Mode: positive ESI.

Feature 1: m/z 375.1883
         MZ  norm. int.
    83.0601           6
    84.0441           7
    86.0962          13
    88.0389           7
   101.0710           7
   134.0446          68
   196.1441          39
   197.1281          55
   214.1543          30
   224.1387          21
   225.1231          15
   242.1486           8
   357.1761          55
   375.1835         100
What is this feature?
Fragments with one fitting formula: 101.0710 C4H9N2O+, 88.0389 C3H6NO2+, 86.0962 C5H12N+, 84.0441 C4H6NO+, 83.0601 C4H7N2+. Often a marker: 86.0962 (leucine or isoleucine immonium); isomers are possible. No confident formula. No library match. RT = 437 s

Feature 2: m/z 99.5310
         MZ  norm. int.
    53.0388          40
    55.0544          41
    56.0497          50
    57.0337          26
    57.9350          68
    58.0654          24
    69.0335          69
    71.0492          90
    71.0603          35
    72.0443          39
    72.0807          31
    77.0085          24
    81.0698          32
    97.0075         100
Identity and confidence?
No confident formula. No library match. RT = 407 s

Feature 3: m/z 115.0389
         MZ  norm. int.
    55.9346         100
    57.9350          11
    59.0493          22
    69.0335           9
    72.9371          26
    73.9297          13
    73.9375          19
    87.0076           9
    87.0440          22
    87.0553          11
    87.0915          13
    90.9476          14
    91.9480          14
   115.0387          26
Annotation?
The ion is C5H7O3+. This scan alone may not settle the call. Much of the strong signal is not assigned to this ion. RT = 406 s

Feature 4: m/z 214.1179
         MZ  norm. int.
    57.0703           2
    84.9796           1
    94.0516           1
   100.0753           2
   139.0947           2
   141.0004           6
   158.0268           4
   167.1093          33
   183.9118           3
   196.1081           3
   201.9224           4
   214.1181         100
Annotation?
Best ion formula, uncertain: C9H16N3O3+. This scan alone may not settle the call. RT = 401 s

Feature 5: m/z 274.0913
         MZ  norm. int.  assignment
    97.0283          52   C5H5O2+
   116.0706          16 C5H10NO2+
   126.0423          10
   127.0384          10   C6H7O3+
   130.0497         100  C5H8NO3+
   142.0500          14  C6H8NO3+
   159.0766          10
   184.1081          19
   192.0658          10 C10H10NO3+
   215.0943          37
   226.0696          32
   238.0702          84 C11H12NO5+
   256.0822          41
   256.1282          26
Best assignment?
Best ion formula, uncertain: C11H16NO7+. Confidence 0.72. RT = 399 s

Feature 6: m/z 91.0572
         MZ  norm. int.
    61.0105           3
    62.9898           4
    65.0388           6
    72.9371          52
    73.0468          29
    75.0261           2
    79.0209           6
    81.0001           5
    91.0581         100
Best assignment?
Precursor loses H2O to 73.0468. No confident formula. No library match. RT = 409 s

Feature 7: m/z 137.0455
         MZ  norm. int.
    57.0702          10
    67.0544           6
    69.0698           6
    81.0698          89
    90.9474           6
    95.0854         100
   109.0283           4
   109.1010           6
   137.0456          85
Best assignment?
Likely formula C5H4N4O ([M+H]+, ion C5H5N4O+). Much of the strong signal is not assigned to this ion. RT = 392 s

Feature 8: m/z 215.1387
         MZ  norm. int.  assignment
    70.0652           6    C4H8N+
    74.0963           2   C4H12N+
    86.0963           3   C5H12N+
   100.0757           2  C5H10NO+
   101.0596           8   C5H9O2+
   115.0865           3 C5H11N2O+
   154.0862           8 C8H12NO2+
   155.0700           3  C8H11O3+
   156.1129           3
   169.1328           2 C9H17N2O+
   187.1441           3 C9H19N2O2+
   197.1110          12
   197.1285           4 C10H17N2O2+
   215.1391         100 C10H19N2O3+ (precursor)
Identity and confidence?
Best ion formula, uncertain: C10H19N2O3+. May be an in-source fragment. Confidence 0.84. RT = 422 s

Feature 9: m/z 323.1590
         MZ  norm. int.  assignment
   101.0596           2   C5H9O2+
   111.0438           3   C6H7O2+
   114.0911          12  C6H12NO+
   116.0701           1 C5H10NO2+
   131.0812           1 C5H11N2O2+
   162.0908           2 C10H12NO+
   213.1230           3 C10H17N2O3+
   223.1075           4 C11H15N2O3+
   226.0685           2
   227.1015           3 C10H15N2O4+
   277.1187           2 C14H17N2O4+
   305.1133           6
   305.1495           4 C16H21N2O4+
   323.1597         100 C16H23N2O5+ (precursor)
Which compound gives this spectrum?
Best ion formula, uncertain: C16H23N2O5+. The call may need more than this one scan. Confidence 0.57. RT = 444 s

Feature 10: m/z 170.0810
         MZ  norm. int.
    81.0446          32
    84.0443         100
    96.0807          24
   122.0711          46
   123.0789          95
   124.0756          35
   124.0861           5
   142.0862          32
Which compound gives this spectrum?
Precursor loses CO to 142.0862, CH2O2 to 124.0756, C2H2O3 to 96.0807. Fragments with one fitting formula: 142.0862 C7H12NO2+, 124.0756 C7H10NO+, 122.0711 C6H8N3+, 96.0807 C6H10N+, 84.0443 C4H6NO+. Often a marker: 84.0443 (glutamate or glutamine fragment); isomers are possible. No confident formula. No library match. RT = 419 s

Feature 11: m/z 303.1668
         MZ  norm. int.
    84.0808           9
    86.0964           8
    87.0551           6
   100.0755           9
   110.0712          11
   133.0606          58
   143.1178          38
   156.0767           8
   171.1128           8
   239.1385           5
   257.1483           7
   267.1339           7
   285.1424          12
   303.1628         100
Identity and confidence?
Fragments with one fitting formula: 171.1128 C8H15N2O2+, 156.0767 C6H10N3O2+, 143.1178 C7H15N2O+, 110.0712 C5H8N3+, 100.0755 C5H10NO+, 87.0551 C3H7N2O+, 86.0964 C5H12N+, 84.0808 C5H10N+. Often a marker: 110.0712 (histidine immonium); isomers are possible. No confident formula. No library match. RT = 421 s

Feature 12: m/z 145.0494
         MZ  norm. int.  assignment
    62.9291           7
    71.0490          21    C4H7O+
    71.0685           7
    81.0334           9    C5H5O+
    85.0283          10   C4H5O2+
    97.0073           6
    99.0439         100   C5H7O2+
    99.0632          31
    99.0998           8
   116.9659           8
   121.9658          33
   122.0190          72
   127.0389          25   C6H7O3+
   145.0511          49
Which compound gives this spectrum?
The ion is C6H9O4+. This scan alone may not settle the call. Confidence 0.97. RT = 432 s

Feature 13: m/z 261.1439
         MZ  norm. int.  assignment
    86.0963         100   C5H12N+
   148.0602          31 C5H10NO4+
   261.1443          17 C11H21N2O5+ (precursor)
Annotation?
[M+H]+ of C11H20N2O5; probably Leu-Glu, CC(C)CC(N)C(=O)NC(CCC(=O)O)C(=O)O or a near isomer. Likely class: Carboxylic acids and derivatives. Confidence 0.88. RT = 420 s.
Candidates for C11H20N2O5 [M+H]+, with the chance of each: Leu-Glu, CC(C)CC(N)C(=O)NC(CCC(=O)O)C(=O)O, p=0.88; other, p=0.12

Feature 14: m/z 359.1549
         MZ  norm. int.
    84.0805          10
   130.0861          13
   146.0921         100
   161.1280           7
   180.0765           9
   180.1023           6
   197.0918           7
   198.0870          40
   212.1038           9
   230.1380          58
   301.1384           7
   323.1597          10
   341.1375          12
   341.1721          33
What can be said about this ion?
Fragments with one fitting formula: 161.1280 C7H17N2O2+, 146.0921 C5H12N3O2+, 130.0861 C6H12NO2+, 84.0805 C5H10N+. No confident formula. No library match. RT = 430 s

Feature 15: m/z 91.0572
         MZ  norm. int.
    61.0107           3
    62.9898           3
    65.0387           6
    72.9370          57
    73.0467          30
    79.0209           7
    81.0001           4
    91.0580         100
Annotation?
Precursor loses H2O to 73.0467. No confident formula. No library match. RT = 403 s

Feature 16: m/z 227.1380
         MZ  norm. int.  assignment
    70.0651          92    C4H8N+
    84.0442          15   C4H6NO+
   109.0758          10   C6H9N2+
   181.0968          84 C9H13N2O2+
   209.0919         100
   209.1276          61 C11H17N2O2+
   227.1381          70 C11H19N2O3+ (precursor)
Annotation?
Likely formula C11H18N2O3 ([M+H]+, ion C11H19N2O3+). Likely class: Carboxylic acids and derivatives. Confidence 0.91. RT = 448 s

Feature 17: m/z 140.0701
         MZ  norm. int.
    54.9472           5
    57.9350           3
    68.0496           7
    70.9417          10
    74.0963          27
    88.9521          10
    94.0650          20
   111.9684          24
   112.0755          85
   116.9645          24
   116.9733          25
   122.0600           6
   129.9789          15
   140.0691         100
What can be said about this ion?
The ion is C7H10NO2+. RT = 402 s

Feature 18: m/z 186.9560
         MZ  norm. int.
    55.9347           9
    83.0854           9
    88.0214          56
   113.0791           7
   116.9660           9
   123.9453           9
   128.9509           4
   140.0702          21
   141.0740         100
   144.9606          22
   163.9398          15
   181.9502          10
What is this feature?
Reads as inorganic or metal-containing ion. This scan alone may not settle the call. Confidence 0.78. RT = 408 s

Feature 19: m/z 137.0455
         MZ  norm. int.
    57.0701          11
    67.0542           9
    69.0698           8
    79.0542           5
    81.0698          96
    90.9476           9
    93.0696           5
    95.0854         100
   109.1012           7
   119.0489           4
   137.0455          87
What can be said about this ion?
Likely formula C5H4N4O ([M+H]+, ion C5H5N4O+). Much of the strong signal is not assigned to this ion. RT = 398 s

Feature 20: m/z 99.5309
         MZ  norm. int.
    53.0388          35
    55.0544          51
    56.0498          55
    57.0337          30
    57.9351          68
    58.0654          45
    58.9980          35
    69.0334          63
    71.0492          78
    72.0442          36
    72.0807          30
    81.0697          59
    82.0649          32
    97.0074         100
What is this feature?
No confident formula. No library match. RT = 395 s

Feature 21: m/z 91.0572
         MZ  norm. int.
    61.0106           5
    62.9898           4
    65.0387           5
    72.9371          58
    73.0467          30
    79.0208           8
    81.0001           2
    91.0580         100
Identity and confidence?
Precursor loses H2O to 73.0467. No confident formula. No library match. RT = 397 s

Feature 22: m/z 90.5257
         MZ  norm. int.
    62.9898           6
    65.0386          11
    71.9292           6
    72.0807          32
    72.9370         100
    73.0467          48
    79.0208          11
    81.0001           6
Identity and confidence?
No confident formula. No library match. RT = 405 s

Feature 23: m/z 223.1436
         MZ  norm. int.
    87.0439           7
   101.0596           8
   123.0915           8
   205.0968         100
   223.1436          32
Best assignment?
Best ion formula, uncertain: C12H19N2O2+. Another ion of the same compound would help confirm this. Much of the strong signal is not assigned to this ion. RT = 440 s

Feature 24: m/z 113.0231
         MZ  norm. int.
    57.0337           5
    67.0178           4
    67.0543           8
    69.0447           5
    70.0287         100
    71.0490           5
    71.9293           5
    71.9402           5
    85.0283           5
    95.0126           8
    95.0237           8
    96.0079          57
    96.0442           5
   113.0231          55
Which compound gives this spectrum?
The ion is C5H5O3+. This scan alone may not settle the call. RT = 398 s

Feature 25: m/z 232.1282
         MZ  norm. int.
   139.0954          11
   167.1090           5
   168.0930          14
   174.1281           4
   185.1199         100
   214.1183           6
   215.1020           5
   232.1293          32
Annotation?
Best ion formula, uncertain: C9H18N3O4+. Another ion of the same compound would help confirm this. Much of the strong signal is not assigned to this ion. RT = 399 s

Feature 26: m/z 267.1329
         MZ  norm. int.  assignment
    55.0544           6     C4H7+
    83.0489           4    C5H7O+
   101.0596          22   C5H9O2+
   149.0708           7  C8H9N2O+
   151.0612           2
   167.0812          27 C8H11N2O2+
   267.1331         100 C13H19N2O4+ (precursor)
Which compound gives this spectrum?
Best ion formula, uncertain: C13H19N2O4+. Confidence 0.72. RT = 431 s

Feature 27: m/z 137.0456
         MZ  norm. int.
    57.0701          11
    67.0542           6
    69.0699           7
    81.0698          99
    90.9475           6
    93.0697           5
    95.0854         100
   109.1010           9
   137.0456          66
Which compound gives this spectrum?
Likely formula C5H4N4O ([M+H]+, ion C5H5N4O+). Much of the strong signal is not assigned to this ion. RT = 409 s

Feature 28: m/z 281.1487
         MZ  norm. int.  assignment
    55.0544           8     C4H7+
    59.0492           1    C3H7O+
    83.0490           5    C5H7O+
   101.0596          30   C5H9O2+
   120.0806          12   C8H10N+
   135.0912           2  C8H11N2+
   150.0545           2  C8H8NO2+
   163.0862          12 C9H11N2O+
   181.0968          24 C9H13N2O2+
   281.1487         100 C14H21N2O4+ (precursor)
Which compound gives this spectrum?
Best ion formula, uncertain: C14H21N2O4+. This scan alone may not settle the call. Confidence 0.51. RT = 438 s.
Candidates for C14H20N2O4 [M+H]+, with the chance of each: Val-Tyr, CC(C)C(N)C(=O)NC(Cc1ccc(O)cc1)C(=O)O, p=0.40; other, p=0.60

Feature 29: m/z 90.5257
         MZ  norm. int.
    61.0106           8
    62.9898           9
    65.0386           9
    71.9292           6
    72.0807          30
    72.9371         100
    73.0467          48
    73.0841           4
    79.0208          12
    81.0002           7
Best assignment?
No confident formula. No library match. RT = 397 s

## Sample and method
Organism: Homo sapiens
Preparation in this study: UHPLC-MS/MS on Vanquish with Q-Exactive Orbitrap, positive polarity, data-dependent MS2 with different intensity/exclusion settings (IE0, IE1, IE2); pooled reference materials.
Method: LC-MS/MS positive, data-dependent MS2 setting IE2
Extract: wet
Treatment: vegan diet
Material: stool
Project: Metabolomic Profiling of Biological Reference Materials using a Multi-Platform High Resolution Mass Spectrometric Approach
Tags: Metabolomics, Biofluid
